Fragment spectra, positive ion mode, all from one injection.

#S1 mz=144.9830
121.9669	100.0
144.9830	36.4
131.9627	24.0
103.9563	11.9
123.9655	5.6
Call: Ion formula probably C5H2N2NaS+. The call may need more than this one scan. Much of the strong signal is not assigned to this ion. Observed at 584 s.

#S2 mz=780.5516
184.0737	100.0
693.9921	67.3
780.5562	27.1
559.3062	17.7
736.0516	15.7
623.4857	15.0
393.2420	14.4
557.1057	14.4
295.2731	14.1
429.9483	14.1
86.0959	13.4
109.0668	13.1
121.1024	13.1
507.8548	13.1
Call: The ion is C42H80NNaO8P+. This ion alone may not settle the call. Observed at 584 s.

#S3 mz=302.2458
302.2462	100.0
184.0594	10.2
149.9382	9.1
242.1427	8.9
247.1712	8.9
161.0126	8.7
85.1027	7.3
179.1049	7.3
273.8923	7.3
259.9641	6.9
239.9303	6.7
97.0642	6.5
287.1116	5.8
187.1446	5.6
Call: The ion is C18H33NNaO+. This ion alone may not settle the call. Observed at 585 s.

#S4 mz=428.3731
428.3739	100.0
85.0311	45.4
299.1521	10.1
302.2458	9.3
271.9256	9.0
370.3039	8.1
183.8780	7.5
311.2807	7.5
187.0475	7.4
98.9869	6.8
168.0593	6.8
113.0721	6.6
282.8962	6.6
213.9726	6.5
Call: Ion formula probably C25H50NO4+. Observed at 587 s.

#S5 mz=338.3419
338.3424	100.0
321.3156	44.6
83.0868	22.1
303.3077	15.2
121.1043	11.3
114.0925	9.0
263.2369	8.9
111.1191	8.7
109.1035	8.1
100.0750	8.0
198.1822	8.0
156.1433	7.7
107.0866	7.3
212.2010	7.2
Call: Neutral losses: NH3 to 321.3156, H2O + NH3 to 303.3077. Fragments: 321.3156 C22H41O+, 303.3077 C22H39+, 212.2010 C13H26NO+, 114.0925 C6H12NO+, 107.0866 C8H11+, 83.0868 C6H11+. Tentatively the lipid FA 22:1 amide (C22H43NO, [M+H]+). Observed at 587 s.

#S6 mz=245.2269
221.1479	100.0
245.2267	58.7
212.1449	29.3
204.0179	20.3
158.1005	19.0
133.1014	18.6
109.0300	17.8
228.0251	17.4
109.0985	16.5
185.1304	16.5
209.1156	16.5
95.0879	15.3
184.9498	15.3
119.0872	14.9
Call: Ion formula probably C18H29+. This scan alone may not settle the call. Much of the strong signal is not assigned to this ion. Observed at 587 s.

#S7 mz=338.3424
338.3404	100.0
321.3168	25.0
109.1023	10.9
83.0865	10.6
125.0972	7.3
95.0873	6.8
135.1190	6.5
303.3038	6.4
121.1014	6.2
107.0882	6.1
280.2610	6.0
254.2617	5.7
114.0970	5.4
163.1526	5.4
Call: Neutral losses: NH3 to 321.3168. Ranked ion formulas (unconfirmed): C22H44NO+ (54% of fragment height). If right, neutral C22H43NO, [M+H]+. Under C22H44NO+: assigned ions: 321.3168 C22H41O+, 125.0972 C8H13O+, 109.1023 C8H13+, 83.0865 C6H11+. Observed at 588 s.

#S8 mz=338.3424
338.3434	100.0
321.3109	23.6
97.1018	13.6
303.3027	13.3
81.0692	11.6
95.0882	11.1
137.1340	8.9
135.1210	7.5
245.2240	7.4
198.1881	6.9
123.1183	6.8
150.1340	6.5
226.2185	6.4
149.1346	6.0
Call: Assigned ions: 137.1340 C10H17+, 97.1018 C7H13+. Ion formula probably C22H44NO+. Observed at 589 s.

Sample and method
Organism or sample type: Mus musculus
Instrument: maXis 4G
Preparation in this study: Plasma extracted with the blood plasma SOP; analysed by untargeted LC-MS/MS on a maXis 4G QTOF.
Group: germ-free mouse
Study: Nobel twin study blood plasma
